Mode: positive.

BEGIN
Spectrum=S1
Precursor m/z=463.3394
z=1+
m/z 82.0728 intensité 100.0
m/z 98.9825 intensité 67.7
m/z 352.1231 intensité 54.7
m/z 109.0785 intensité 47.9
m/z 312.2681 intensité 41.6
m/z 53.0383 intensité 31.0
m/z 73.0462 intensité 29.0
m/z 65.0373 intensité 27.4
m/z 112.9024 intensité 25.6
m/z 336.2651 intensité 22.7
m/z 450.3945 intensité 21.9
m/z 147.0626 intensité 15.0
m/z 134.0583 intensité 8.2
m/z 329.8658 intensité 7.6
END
Tentative composition C26H48NaO5+. This ion alone may not settle the call. Much of the strong signal is not assigned to this ion. Elutes at 8.6 min.

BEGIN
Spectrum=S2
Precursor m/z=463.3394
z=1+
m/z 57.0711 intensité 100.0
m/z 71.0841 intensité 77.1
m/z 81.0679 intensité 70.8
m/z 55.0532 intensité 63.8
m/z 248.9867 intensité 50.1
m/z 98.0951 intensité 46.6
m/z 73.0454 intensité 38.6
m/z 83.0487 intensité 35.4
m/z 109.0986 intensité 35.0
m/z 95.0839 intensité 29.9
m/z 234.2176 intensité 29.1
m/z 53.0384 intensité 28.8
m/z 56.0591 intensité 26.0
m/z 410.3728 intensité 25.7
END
Composition C26H48NaO5+; not identified further. This ion alone may not settle the call. Elutes at 8.6 min.

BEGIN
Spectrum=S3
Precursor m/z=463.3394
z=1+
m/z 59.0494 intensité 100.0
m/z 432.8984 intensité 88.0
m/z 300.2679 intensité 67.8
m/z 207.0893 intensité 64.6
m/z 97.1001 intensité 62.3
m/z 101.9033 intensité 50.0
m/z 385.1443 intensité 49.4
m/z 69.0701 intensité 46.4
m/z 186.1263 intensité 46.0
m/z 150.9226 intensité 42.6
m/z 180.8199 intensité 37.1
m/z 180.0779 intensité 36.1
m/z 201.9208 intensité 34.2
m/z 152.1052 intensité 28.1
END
Composition C26H48NaO5+; not identified further. This ion alone may not settle the call. Much of the strong signal is not assigned to this ion. Elutes at 8.7 min.

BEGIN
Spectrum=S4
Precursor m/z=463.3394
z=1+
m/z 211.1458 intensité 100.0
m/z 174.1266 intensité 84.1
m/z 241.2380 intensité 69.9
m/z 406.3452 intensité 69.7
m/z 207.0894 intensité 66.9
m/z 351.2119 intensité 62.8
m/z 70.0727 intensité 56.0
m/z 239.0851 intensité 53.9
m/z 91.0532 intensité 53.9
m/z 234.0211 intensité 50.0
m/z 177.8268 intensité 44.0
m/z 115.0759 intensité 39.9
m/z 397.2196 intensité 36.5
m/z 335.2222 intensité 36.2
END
Tentative composition C26H48NaO5+. This ion alone may not settle the call. Elutes at 8.7 min.

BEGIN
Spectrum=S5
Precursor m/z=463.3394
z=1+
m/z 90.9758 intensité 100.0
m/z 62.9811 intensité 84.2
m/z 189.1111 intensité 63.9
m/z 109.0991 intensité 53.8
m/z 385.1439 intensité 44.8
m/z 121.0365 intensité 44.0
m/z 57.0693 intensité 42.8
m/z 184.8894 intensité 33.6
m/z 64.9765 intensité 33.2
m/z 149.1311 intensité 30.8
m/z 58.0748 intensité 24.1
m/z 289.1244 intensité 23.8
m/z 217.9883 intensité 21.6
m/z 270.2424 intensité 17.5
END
Composition C26H48NaO5+; not identified further. This ion alone may not settle the call. Much of the strong signal is not assigned to this ion. Elutes at 8.5 min.

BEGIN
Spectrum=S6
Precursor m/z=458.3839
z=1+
m/z 125.0957 intensité 100.0 (C8H13O+)
m/z 55.0176 intensité 43.8 (C3H3O+)
m/z 57.0695 intensité 41.3 (C4H9+)
m/z 93.0688 intensité 39.3
m/z 153.0911 intensité 36.5 (C9H13O2+)
m/z 79.0539 intensité 21.2 (C6H7+)
m/z 71.0857 intensité 19.4 (C5H11+)
m/z 97.1011 intensité 13.1 (C7H13+)
m/z 69.0709 intensité 11.0
m/z 91.0540 intensité 8.7 (C7H7+)
m/z 81.0703 intensité 8.1 (C6H9+)
m/z 107.0859 intensité 7.5 (C8H11+)
m/z 135.0800 intensité 7.3 (C9H11O+)
m/z 73.0276 intensité 6.6 (C3H5O2+)
END
Tentative composition C26H52NO5+. Elutes at 8.7 min.

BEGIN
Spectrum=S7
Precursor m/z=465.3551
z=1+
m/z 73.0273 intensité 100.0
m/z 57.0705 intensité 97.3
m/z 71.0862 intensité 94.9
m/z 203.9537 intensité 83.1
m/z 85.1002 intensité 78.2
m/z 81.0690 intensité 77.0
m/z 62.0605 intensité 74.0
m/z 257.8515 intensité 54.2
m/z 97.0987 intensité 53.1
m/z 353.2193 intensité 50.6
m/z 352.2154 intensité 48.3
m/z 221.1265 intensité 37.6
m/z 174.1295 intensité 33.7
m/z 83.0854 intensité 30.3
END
Fragments with one fitting formula: 85.1002 C6H13+, 83.0854 C6H11+, 81.0690 C6H9+, 71.0862 C5H11+, 62.0605 C2H8NO+, 57.0705 C4H9+. Formula: undetermined. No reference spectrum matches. Elutes at 8.7 min.

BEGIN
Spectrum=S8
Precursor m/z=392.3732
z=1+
m/z 57.0701 intensité 100.0 (C4H9+)
m/z 55.0547 intensité 27.1 (C4H7+)
m/z 71.0861 intensité 16.1 (C5H11+)
m/z 58.0743 intensité 13.7
m/z 102.9097 intensité 12.9
m/z 89.0581 intensité 11.9
m/z 69.0698 intensité 11.9 (C5H9+)
m/z 219.1103 intensité 11.0
m/z 62.9895 intensité 10.8
m/z 177.9334 intensité 8.0
m/z 181.8217 intensité 8.0
m/z 135.0794 intensité 6.4
m/z 182.8212 intensité 4.0
END
C22H50NO4+; most likely C22H46O4 as [M+NH4]+. No structure assigned. A better scan would help confirm this. Elutes at 8.6 min.
Ranked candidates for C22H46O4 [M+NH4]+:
2-[2-(2-hexadecoxyethoxy)ethoxy]ethanol, CCCCCCCCCCCCCCCCOCCOCCOCCO 0.33
2-[2-(2-hexadecan-6-yloxyethoxy)ethoxy]ethanol, CCCCCCCCCCC(CCCCC)OCCOCCOCCO 0.03
not listed 0.64

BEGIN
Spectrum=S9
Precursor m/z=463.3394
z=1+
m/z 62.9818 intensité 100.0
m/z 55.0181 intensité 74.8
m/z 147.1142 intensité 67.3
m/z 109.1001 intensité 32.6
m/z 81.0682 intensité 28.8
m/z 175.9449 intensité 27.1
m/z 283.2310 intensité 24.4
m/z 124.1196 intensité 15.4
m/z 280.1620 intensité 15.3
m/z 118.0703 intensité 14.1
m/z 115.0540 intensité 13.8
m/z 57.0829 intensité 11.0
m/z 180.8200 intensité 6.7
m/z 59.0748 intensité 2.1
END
Composition C26H48NaO5+; not identified further. This ion alone may not settle the call. Elutes at 8.5 min.

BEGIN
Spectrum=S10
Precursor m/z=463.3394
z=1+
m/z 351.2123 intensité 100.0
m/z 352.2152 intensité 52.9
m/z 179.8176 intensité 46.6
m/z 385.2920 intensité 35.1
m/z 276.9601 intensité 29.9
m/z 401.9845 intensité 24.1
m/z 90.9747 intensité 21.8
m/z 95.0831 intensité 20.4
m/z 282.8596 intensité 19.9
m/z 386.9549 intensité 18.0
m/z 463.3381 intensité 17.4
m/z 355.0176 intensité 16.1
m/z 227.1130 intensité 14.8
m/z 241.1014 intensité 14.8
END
Tentative composition C26H48NaO5+. This ion alone may not settle the call. Much of the strong signal is not assigned to this ion. Elutes at 8.7 min.

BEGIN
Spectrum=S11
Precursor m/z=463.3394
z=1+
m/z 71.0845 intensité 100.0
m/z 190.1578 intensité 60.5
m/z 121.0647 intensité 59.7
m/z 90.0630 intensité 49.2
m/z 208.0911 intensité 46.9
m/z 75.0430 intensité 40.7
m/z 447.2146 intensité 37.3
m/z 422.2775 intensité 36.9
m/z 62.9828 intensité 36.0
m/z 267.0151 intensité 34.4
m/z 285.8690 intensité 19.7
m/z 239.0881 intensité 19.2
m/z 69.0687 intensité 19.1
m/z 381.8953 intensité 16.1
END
Tentative composition C26H48NaO5+. This ion alone may not settle the call. Elutes at 8.6 min.

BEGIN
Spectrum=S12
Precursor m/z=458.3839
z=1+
m/z 125.0956 intensité 100.0 (C8H13O+)
m/z 55.0179 intensité 75.5 (C3H3O+)
m/z 57.0706 intensité 58.5 (C4H9+)
m/z 91.0543 intensité 25.7 (C7H7+)
m/z 126.0988 intensité 21.1
m/z 79.0533 intensité 20.4 (C6H7+)
m/z 55.0544 intensité 20.3 (C4H7+)
m/z 153.0892 intensité 19.1
m/z 107.0849 intensité 18.1 (C8H11+)
m/z 81.0688 intensité 16.5
m/z 154.0940 intensité 13.9
m/z 112.0456 intensité 13.8
m/z 135.0792 intensité 13.6
m/z 67.0545 intensité 11.8 (C5H7+)
END
Tentative composition C26H52NO5+. Elutes at 8.7 min.

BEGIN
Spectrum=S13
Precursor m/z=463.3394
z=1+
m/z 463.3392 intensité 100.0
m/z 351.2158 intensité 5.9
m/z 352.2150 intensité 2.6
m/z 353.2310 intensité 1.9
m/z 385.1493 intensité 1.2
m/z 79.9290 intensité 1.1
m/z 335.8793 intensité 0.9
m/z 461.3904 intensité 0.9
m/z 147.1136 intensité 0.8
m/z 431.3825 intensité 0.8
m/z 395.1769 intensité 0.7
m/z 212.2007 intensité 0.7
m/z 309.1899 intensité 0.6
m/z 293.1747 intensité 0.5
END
Composition C26H48NaO5+; not identified further. This ion alone may not settle the call. Elutes at 8.7 min.

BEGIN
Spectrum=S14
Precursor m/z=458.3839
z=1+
m/z 153.0909 intensité 100.0 (C9H13O2+)
m/z 125.0950 intensité 59.5
m/z 57.0698 intensité 26.5 (C4H9+)
m/z 154.0937 intensité 15.0
m/z 71.0859 intensité 10.7 (C5H11+)
m/z 135.0805 intensité 9.6 (C9H11O+)
m/z 181.0860 intensité 8.3 (C10H13O3+)
m/z 119.0842 intensité 8.2
m/z 93.0703 intensité 7.8 (C7H9+)
m/z 126.1005 intensité 7.6
m/z 62.9810 intensité 4.1
m/z 55.0181 intensité 4.1 (C3H3O+)
m/z 182.0321 intensité 3.9
m/z 164.0735 intensité 3.6
END
Tentative composition C26H52NO5+. Elutes at 8.7 min.

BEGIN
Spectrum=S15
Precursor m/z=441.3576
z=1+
m/z 93.0689 intensité 100.0 (C7H9+)
m/z 55.0175 intensité 72.5 (C3H3O+)
m/z 57.0706 intensité 60.3 (C4H9+)
m/z 111.0429 intensité 49.0
m/z 135.0795 intensité 41.9 (C9H11O+)
m/z 109.1020 intensité 38.4 (C8H13+)
m/z 153.0896 intensité 36.3
m/z 111.0798 intensité 34.6 (C7H11O+)
m/z 67.0544 intensité 29.1 (C5H7+)
m/z 81.0685 intensité 27.4
m/z 55.0536 intensité 22.2 (C4H7+)
m/z 91.0543 intensité 19.5 (C7H7+)
m/z 79.0536 intensité 18.1 (C6H7+)
m/z 56.0201 intensité 17.4
END
C26H49O5+; most likely C26H48O5 as [M+H]+. No structure assigned. A better scan would help confirm this. Elutes at 8.6 min.

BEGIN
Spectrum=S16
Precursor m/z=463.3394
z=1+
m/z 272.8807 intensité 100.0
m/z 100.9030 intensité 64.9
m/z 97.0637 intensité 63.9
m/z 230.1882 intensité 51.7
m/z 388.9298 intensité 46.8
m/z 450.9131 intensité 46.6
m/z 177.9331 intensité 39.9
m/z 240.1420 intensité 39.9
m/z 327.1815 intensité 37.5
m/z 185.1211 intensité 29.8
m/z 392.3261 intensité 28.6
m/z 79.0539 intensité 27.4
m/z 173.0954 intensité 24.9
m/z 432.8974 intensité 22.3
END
Composition C26H48NaO5+; not identified further. This ion alone may not settle the call. Much of the strong signal is not assigned to this ion. Elutes at 8.7 min.

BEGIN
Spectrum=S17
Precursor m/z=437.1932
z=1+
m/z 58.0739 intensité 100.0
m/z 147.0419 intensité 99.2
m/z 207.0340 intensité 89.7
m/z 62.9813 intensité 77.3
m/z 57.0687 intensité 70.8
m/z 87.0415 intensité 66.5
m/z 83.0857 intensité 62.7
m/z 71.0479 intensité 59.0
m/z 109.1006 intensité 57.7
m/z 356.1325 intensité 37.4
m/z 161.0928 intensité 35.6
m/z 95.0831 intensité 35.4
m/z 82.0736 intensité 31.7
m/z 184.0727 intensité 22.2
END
Tentative composition C24H30NaO6+. Elutes at 8.5 min.

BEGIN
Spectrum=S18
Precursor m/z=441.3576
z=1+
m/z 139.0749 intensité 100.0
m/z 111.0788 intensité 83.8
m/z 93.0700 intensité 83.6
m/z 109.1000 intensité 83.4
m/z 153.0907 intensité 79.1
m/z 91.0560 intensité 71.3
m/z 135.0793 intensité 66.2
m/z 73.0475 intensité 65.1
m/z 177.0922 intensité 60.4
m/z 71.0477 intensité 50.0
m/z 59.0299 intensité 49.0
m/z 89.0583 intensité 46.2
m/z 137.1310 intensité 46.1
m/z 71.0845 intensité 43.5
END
Tentative composition C26H49O5+. Elutes at 8.6 min.

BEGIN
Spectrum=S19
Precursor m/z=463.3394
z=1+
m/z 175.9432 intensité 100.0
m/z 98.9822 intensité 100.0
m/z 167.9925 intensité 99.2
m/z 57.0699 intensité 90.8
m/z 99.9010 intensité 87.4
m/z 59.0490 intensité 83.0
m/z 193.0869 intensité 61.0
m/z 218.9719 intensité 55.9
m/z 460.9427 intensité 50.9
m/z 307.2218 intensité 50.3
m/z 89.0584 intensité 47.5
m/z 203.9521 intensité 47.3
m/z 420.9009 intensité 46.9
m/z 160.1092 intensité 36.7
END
Tentative composition C26H48NaO5+. This ion alone may not settle the call. Much of the strong signal is not assigned to this ion. Elutes at 8.7 min.

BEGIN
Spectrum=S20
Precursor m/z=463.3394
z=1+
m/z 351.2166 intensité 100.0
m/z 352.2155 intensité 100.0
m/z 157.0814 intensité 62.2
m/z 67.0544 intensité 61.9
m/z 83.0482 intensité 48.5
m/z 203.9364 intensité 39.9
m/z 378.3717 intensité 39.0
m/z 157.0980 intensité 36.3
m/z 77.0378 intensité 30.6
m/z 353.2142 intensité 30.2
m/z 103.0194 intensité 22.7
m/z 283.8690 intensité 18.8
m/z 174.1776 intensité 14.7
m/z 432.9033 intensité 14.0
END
Tentative composition C26H48NaO5+. This ion alone may not settle the call. Much of the strong signal is not assigned to this ion. Elutes at 8.6 min.

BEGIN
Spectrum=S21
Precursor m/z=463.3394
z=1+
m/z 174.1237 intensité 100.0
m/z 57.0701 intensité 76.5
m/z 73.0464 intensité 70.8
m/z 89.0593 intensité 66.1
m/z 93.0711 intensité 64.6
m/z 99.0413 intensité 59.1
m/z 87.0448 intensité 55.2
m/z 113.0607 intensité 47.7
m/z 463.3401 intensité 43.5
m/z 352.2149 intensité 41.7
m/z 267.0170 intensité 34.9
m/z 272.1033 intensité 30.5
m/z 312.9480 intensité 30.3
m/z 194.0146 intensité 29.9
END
Tentative composition C26H48NaO5+. This ion alone may not settle the call. Elutes at 8.7 min.

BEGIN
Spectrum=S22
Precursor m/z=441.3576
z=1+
m/z 181.0854 intensité 100.0 (C10H13O3+)
m/z 183.0990 intensité 27.7
m/z 109.0989 intensité 20.2
m/z 71.0861 intensité 19.7 (C5H11+)
m/z 182.0886 intensité 12.5
m/z 133.0840 intensité 11.4
m/z 200.0969 intensité 11.3
m/z 199.0875 intensité 10.7
m/z 256.1845 intensité 9.5
m/z 289.1203 intensité 8.1
m/z 153.0886 intensité 7.9
m/z 73.0268 intensité 7.8
m/z 382.2248 intensité 6.9
m/z 341.0181 intensité 5.1
END
C26H49O5+; most likely C26H48O5 as [M+H]+. No structure assigned. A better scan would help confirm this. Elutes at 8.6 min.

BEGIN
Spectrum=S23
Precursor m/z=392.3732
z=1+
m/z 57.0703 intensité 100.0 (C4H9+)
m/z 71.0861 intensité 25.6 (C5H11+)
m/z 89.0588 intensité 24.3
m/z 58.0725 intensité 9.7
m/z 55.0541 intensité 9.6 (C4H7+)
m/z 85.1016 intensité 6.2 (C6H13+)
m/z 69.0703 intensité 4.0
m/z 102.1003 intensité 3.9
m/z 59.0482 intensité 2.9
m/z 89.9677 intensité 2.5
m/z 128.0701 intensité 2.1
m/z 360.8900 intensité 2.0
END
C22H50NO4+; most likely C22H46O4 as [M+NH4]+. No structure assigned. Likely class: Organooxygen compounds. Elutes at 8.5 min.
Ranked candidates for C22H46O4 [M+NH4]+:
CCCCCCCCCCCCCOCC(C)OCC(C)OCC(C)O (in silico) 0.10
not listed 0.90

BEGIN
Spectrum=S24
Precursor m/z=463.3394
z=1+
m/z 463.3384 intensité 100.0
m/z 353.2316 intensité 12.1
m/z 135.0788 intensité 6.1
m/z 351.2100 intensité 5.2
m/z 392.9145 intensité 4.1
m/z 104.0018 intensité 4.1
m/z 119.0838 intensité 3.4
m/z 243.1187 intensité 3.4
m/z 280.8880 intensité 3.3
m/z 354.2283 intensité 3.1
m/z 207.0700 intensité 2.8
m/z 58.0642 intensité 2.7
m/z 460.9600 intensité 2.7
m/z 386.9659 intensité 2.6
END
Tentative composition C26H48NaO5+. This ion alone may not settle the call. Elutes at 8.7 min.

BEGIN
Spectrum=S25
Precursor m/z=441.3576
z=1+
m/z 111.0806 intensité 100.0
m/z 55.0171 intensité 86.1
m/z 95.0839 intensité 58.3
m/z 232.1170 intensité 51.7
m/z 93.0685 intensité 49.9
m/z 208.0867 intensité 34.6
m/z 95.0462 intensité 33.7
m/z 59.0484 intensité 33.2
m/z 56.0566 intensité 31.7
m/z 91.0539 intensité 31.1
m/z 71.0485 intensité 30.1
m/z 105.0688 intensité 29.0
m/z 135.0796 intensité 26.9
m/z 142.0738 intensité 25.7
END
Tentative composition C26H49O5+. Elutes at 8.6 min.

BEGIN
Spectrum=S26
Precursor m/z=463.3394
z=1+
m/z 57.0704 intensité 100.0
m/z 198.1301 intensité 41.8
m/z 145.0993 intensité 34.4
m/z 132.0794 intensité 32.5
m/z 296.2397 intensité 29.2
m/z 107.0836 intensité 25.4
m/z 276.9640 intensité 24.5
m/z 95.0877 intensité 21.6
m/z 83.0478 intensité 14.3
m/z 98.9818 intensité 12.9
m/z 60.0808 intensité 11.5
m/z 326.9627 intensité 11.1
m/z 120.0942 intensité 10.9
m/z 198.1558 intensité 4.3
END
Composition C26H48NaO5+; not identified further. This ion alone may not settle the call. Elutes at 8.6 min.

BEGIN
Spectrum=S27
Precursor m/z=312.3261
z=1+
m/z 71.0492 intensité 100.0 (C4H7O+)
m/z 72.0810 intensité 99.7 (C4H10N+)
m/z 55.0540 intensité 84.5 (C4H7+)
m/z 118.9974 intensité 83.0
m/z 166.0750 intensité 80.3
m/z 100.1129 intensité 71.0 (C6H14N+)
m/z 75.0261 intensité 67.4
m/z 71.0856 intensité 62.9 (C5H11+)
m/z 94.0633 intensité 62.3
m/z 69.0691 intensité 57.3 (C5H9+)
m/z 51.0218 intensité 52.4
m/z 88.0750 intensité 51.9 (C4H10NO+)
m/z 215.1312 intensité 40.5
m/z 158.0933 intensité 36.9
END
Tentative composition C20H42NO+. Elutes at 8.7 min.
Ranked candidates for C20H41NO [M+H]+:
4-hexadecylmorpholine, CCCCCCCCCCCCCCCCN1CCOCC1 0.11
Icosanamide, CCCCCCCCCCCCCCCCCCCC(N)=O 0.03
not listed 0.86

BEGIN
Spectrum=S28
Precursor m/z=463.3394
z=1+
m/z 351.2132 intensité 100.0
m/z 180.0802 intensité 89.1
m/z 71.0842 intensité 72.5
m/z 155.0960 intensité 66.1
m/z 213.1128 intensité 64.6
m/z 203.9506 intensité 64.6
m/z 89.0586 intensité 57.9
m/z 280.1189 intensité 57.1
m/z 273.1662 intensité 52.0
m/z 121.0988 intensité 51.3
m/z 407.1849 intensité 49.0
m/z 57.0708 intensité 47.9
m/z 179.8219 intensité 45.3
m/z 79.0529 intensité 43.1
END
Tentative composition C26H48NaO5+. This ion alone may not settle the call. Elutes at 8.7 min.

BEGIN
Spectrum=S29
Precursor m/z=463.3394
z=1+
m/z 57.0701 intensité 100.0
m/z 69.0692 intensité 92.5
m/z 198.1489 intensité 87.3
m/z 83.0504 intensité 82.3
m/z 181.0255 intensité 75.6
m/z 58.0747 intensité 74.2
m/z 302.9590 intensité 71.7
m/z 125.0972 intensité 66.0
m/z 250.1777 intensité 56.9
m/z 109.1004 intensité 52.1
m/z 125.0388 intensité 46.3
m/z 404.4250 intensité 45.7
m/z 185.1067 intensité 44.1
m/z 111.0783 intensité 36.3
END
Composition C26H48NaO5+; not identified further. This ion alone may not settle the call. Elutes at 8.6 min.

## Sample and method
Mass spectrometer: 6545 Q-TOF LC/MS
Study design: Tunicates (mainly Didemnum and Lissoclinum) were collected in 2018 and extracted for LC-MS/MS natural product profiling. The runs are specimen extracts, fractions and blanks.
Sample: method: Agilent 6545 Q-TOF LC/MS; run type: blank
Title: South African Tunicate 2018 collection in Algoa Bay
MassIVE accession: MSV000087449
